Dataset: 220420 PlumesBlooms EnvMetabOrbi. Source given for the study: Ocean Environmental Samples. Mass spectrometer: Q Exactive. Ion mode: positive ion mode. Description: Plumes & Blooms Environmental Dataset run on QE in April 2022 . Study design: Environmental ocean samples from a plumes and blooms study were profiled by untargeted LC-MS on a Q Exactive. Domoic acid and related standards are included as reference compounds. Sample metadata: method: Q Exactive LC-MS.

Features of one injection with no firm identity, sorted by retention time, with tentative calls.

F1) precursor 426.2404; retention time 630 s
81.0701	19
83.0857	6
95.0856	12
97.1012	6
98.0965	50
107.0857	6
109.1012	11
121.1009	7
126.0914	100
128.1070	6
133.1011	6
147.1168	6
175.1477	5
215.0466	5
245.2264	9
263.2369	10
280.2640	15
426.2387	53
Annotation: Candidate ion formulas, none certain: C22H37NO5P+, score 0.80. If right, neutral C22H36NO5P, [M+H]+. Assuming C22H37NO5P+: fragment formulas: 280.2640 C18H34NO+, 263.2369 C18H31O+, 245.2264 C18H29+, 215.0466 C9H12O4P+, 175.1477 C13H19+, 147.1168 C11H15+, 133.1011 C10H13+, 128.1070 C7H14NO+, 126.0914 C7H12NO+, 121.1009 C9H13+, 109.1012 C8H13+, 107.0857 C8H11+, 98.0965 C6H12N+, 97.1012 C7H13+, 95.0856 C7H11+, 83.0857 C6H11+, 81.0701 C6H9+.

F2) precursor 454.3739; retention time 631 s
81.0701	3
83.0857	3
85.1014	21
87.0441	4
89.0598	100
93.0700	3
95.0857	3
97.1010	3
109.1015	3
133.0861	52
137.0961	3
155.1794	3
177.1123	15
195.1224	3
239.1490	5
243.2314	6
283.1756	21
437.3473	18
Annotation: Tentatively CCCCCCCCCCCOCCOCCOCCOCCOCCOCCO or a related isomer (C23H48O7, [M+NH4]+). Likely class: Organooxygen compounds. Confidence 0.66.
Candidates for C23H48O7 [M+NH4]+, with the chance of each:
CCCCCCCCCCCOCCOCCOCCOCCOCCOCCO: 0.66
something else: 0.34
Peaks:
437.3473 = C23H49O7+ (loss of NH3)
283.1756 = C12H27O7+ (loss of C11H25N)
243.2314 = C15H31O2+
239.1490 = C10H23O6+
177.1123 = C8H17O4+
133.0861 = C6H13O3+
89.0598 = C4H9O2+
85.1014 = C6H13+

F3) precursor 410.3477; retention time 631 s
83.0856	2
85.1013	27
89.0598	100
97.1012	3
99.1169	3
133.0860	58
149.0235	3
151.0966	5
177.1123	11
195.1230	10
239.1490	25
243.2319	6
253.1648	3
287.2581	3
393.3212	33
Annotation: Tentatively 2-[2-[2-[2-(2-undecoxyethoxy)ethoxy]ethoxy]ethoxy]ethanol, CCCCCCCCCCCOCCOCCOCCOCCOCCO or a related isomer (C21H44O6, [M+NH4]+). Confidence 0.66.
Candidates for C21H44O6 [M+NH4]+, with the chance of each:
2-[2-[2-[2-(2-undecoxyethoxy)ethoxy]ethoxy]ethoxy]ethanol, CCCCCCCCCCCOCCOCCOCCOCCOCCO: 0.66
CC(C)CCCCCCCCOCCOCCOCCOCCOCCO: 0.05
something else: 0.29
Peaks:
393.3212 = C21H45O6+ (loss of NH3)
239.1490 = C10H23O6+ (loss of C11H25N)
195.1230 = C8H19O5+
151.0966 = C6H15O4+
85.1013 = C6H13+
